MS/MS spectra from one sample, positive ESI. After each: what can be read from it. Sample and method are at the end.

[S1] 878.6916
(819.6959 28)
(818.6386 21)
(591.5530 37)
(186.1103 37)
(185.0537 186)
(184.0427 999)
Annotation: Best ion formula, uncertain: C52H95NO7P+. What was isolated is the M+2 isotope of that ion. RT = 1383 s

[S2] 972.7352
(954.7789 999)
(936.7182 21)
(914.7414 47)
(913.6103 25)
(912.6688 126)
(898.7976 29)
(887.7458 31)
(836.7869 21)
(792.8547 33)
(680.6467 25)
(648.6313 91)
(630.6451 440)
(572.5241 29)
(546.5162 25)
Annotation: Best ion formula, uncertain: C54H102NO13+. A better scan would help confirm this. RT = 1384 s

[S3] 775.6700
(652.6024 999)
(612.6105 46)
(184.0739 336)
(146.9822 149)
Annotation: Best ion formula, uncertain: C44H92N2O6P+. RT = 1386 s

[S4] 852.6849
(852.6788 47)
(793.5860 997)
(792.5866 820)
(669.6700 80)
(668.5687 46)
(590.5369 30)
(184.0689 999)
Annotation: Best ion formula, uncertain: C50H95NO7P+. Some main peaks are unassigned, so the spectrum may be mixed. RT = 1396 s

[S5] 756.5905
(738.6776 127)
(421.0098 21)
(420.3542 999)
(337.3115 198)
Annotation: Composition C43H83NO7P+; not identified further. A better scan would help confirm this. Confidence 0.96. RT = 1397 s.
Assigned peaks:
- 337.3115 C22H41O2+

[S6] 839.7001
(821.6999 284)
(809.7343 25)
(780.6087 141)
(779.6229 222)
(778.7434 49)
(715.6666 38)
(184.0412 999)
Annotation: Composition C49H96N2O6P+; not identified further. A better scan would help confirm this. RT = 1399 s

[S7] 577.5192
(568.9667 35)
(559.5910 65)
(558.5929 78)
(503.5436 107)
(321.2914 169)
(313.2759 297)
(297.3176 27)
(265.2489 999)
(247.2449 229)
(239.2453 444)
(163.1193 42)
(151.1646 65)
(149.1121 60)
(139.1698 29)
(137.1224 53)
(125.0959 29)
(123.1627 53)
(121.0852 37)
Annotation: Best ion formula, uncertain: C37H69O4+. RT = 1399 s

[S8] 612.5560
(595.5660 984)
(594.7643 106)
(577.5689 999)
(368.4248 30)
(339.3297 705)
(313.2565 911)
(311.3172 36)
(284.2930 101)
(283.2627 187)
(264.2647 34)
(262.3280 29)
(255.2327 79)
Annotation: Composition C37H74NO5+; not identified further. A better scan would help confirm this. Some main peaks are unassigned, so the spectrum may be mixed. RT = 1401 s

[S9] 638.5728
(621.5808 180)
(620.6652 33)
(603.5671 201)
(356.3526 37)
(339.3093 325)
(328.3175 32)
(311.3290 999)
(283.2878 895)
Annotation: Composition C39H76NO5+; not identified further. A better scan would help confirm this. RT = 1403 s

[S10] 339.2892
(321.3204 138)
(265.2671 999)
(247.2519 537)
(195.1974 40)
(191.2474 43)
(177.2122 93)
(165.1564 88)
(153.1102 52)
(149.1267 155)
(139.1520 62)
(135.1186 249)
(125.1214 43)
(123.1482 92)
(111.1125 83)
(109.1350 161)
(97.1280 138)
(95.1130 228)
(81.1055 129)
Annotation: Composition C21H39O3+; not identified further. A better scan would help confirm this. Some main peaks are unassigned, so the spectrum may be mixed. RT = 1403 s

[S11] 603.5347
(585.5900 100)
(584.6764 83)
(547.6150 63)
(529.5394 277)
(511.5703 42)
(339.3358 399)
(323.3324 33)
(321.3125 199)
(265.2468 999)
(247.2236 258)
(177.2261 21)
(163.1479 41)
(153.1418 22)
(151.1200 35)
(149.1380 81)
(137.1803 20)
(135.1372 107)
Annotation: Best ion formula, uncertain: C39H71O4+. RT = 1405 s

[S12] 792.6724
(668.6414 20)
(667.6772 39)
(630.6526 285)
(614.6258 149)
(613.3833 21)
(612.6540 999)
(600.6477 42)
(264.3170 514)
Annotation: Composition C48H90NO7+; not identified further. A better scan would help confirm this. RT = 1408 s

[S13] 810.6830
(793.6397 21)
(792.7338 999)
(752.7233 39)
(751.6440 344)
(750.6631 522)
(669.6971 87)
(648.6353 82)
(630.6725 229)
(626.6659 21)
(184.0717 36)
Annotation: Best ion formula, uncertain: C48H92NO8+. A better scan would help confirm this. RT = 1413 s

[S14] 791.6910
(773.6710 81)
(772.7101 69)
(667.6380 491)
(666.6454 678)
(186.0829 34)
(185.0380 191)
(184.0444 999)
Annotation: Best ion formula, uncertain: C45H94N2O6P+. What was isolated is the M+2 isotope of that ion. Confidence 0.51. RT = 1418 s

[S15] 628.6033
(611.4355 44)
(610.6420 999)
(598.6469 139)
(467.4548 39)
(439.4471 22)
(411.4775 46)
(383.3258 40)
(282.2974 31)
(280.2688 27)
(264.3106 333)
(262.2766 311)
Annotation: Composition C42H78NO2+; not identified further. A better scan would help confirm this. Some main peaks are unassigned, so the spectrum may be mixed. RT = 1420 s

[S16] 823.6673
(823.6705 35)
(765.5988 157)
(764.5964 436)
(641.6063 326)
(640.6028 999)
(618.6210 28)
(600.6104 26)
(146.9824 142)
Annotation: Ion C46H93N2NaO6P+, likely [M+Na]+ of C46H93N2O6P; structure open. Confidence 0.90. RT = 1422 s.
Assigned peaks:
- 823.6705 precursor
- 764.5964 C43H84NNaO6P+
- 146.9824 C2H5NaO4P+

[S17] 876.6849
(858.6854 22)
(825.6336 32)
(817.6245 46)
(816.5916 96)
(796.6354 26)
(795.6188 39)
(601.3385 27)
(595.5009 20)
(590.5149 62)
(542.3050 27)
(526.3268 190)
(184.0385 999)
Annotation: Best ion formula, uncertain: C52H95NO7P+. A better scan would help confirm this. RT = 1423 s

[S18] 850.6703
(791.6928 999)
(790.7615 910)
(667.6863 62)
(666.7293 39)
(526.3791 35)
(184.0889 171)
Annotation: Best ion formula, uncertain: C50H93NO7P+. RT = 1431 s

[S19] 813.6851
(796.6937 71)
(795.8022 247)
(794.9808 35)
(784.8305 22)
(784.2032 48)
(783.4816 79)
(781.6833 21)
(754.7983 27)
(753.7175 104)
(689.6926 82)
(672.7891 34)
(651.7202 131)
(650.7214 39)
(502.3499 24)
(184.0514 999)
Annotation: Probably SM 42:2;O2, C47H93N2O6P, as [M+H]+. A better scan would help confirm this. Confidence 0.75. RT = 1431 s.
Assigned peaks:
- 689.6926 C45H89N2O2+
- 184.0514 C12H8O2+•

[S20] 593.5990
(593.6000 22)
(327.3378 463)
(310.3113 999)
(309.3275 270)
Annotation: Likely CCCCCCCCCCCCCCCCCC(=O)NCCNC(=O)CCCCCCCCCCCCCCCCC or a close isomer (C38H76N2O2, [M+H]+). Likely class: Fatty Acyls. Confidence 0.75. RT = 1435 s.
Structure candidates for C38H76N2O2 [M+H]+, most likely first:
- CCCCCCCCCCCCCCCCCC(=O)NCCNC(=O)CCCCCCCCCCCCCCCCC: 0.75
- other: 0.25
Assigned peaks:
- 593.6000 precursor
- 327.3378 C20H43N2O+
- 310.3113 C20H40NO+
- 309.3275 C20H41N2+

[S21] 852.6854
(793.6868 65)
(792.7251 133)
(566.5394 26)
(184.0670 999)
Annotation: Best ion formula, uncertain: C50H95NO7P+. A better scan would help confirm this. RT = 1436 s

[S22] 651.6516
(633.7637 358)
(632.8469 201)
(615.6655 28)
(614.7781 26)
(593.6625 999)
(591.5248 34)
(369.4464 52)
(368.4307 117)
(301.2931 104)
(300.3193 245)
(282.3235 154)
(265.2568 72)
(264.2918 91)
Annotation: Likely inorganic or metal-containing ion. A better scan would help confirm this. Confidence 0.78. RT = 1436 s

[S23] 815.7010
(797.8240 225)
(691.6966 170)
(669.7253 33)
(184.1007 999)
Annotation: Probably SM 42:1;O2, C47H95N2O6P, as [M+H]+. A better scan would help confirm this. Confidence 0.72. RT = 1438 s.
Assigned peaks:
- 691.6966 C46H91O3+

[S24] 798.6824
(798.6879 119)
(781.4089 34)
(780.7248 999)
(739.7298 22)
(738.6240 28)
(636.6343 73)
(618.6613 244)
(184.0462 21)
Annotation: Composition C47H92NO8+; not identified further. A better scan would help confirm this. Some main peaks are unassigned, so the spectrum may be mixed. RT = 1439 s

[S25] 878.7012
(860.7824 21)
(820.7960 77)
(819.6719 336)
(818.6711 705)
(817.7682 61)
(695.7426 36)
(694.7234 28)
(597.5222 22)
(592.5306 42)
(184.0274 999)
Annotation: Best ion formula, uncertain: C52H97NO7P+. A better scan would help confirm this. RT = 1441 s

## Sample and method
Sample origin: Homo sapiens
Acquired on: LTQ Velos ETD
This injection: method: LC-MS/MS lipidomics positive mode; clinical group: reference population, no known metabolic disease; material: blood plasma
Study: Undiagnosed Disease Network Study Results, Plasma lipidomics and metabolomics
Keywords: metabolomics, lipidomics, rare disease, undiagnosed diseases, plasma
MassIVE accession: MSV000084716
